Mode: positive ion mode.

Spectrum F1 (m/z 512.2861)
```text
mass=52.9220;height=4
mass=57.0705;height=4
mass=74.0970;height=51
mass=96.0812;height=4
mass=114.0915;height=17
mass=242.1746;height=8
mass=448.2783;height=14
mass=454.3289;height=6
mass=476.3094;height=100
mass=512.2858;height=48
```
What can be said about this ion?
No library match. Formula: undetermined. Small ions: 114.0915 C6H12NO+, 74.0970 C4H12N+. Retention 389 s.

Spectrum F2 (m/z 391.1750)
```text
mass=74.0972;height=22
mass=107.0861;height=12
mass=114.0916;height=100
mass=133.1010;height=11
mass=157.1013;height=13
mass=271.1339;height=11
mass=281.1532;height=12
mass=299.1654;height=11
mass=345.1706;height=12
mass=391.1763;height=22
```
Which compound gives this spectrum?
Best ion formula, uncertain: C21H27O7+. This spectrum alone may not be enough to confirm it. Retention 390 s.

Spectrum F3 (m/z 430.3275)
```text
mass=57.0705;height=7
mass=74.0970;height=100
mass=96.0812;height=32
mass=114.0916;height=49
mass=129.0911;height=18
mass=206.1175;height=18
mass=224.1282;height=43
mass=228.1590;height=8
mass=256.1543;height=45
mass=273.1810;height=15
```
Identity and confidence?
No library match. Tentative formulas, best first: C22H44N3O5+ 0.61. If right, neutral C22H43N3O5, [M+H]+. Under C22H44N3O5+: peaks explained: 273.1810 C13H25N2O4+, 256.1543 C13H22NO4+, 228.1590 C12H22NO3+, 224.1282 C12H18NO3+, 206.1175 C12H16NO2+, 129.0911 C7H13O2+, 114.0916 C6H12NO+, 96.0812 C6H10N+, 74.0970 C4H12N+, 57.0705 C4H9+. Retention 390 s.

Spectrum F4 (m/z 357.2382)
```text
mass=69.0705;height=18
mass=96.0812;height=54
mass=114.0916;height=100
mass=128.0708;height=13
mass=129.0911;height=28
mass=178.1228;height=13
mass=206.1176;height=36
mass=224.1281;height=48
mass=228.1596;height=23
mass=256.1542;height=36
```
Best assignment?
Ion C18H33N2O5+, likely [M+H]+ of C18H32N2O5; structure open. (p = 0.71). Retention 390 s.
Peak formulas, by exact mass: m/z 69.0705 C5H9+ | m/z 96.0812 C6H10N+ | m/z 114.0916 C6H12NO+ | m/z 128.0708 C6H10NO2+ | m/z 129.0911 C7H13O2+ | m/z 178.1228 C11H16NO+ (C7H17NO4 lost) | m/z 224.1281 C12H18NO3+ (C6H15NO2 lost) | m/z 228.1596 C12H22NO3+ (C6H11NO2 lost) | m/z 256.1542 C13H22NO4+ (C5H11NO lost)

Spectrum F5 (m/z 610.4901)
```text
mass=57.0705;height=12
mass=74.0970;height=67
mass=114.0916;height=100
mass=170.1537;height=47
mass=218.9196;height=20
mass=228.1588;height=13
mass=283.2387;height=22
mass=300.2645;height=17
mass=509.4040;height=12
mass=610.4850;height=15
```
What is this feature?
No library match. Formula: undetermined. Small ions: 114.0916 C6H12NO+, 74.0970 C4H12N+, 57.0705 C4H9+. Retention 392 s.

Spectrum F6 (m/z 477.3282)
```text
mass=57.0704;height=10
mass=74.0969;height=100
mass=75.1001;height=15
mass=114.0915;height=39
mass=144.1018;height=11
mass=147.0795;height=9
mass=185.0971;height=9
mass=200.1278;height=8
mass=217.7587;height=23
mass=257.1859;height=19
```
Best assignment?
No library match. Formula: undetermined. Small ions: 114.0915 C6H12NO+, 74.0969 C4H12N+, 57.0704 C4H9+. Retention 393 s.

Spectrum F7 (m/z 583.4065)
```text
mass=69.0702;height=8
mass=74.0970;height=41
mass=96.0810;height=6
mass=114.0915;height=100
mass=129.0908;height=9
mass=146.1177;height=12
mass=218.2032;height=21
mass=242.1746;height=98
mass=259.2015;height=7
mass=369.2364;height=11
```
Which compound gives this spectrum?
Best ion formula, uncertain: C30H55N4O7+. Another ion of the same compound would help confirm this. (p = 0.58). Retention 394 s.
Peak formulas, by exact mass: m/z 69.0702 C5H9+ | m/z 74.0970 C4H12N+ | m/z 96.0810 C6H10N+ | m/z 114.0915 C6H12NO+ | m/z 129.0908 C7H13O2+ | m/z 146.1177 C7H16NO2+ | m/z 218.2032 C16H26+• | m/z 259.2015 C13H27N2O3+ | m/z 369.2364 C14H33N4O7+

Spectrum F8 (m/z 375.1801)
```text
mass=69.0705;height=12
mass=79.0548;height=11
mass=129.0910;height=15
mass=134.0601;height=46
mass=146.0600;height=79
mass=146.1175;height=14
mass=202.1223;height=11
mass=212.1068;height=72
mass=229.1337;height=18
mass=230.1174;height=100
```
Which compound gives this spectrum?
Ion formula C21H27O6+; adduct and structure open. A better scan would help confirm this. Some main peaks are unassigned, so the spectrum may be mixed. Retention 395 s.

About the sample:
Source given for the study: environmental samples
Mass spectrometer: Q Exactive HF
Preparation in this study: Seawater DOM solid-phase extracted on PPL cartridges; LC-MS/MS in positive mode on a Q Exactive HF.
Method: LC-MS/MS positive mode, Q Exactive HF
Extract: PPL solid-phase extraction
Material: seawater dissolved organic matter
Setting: incubation experiment E1
Dataset: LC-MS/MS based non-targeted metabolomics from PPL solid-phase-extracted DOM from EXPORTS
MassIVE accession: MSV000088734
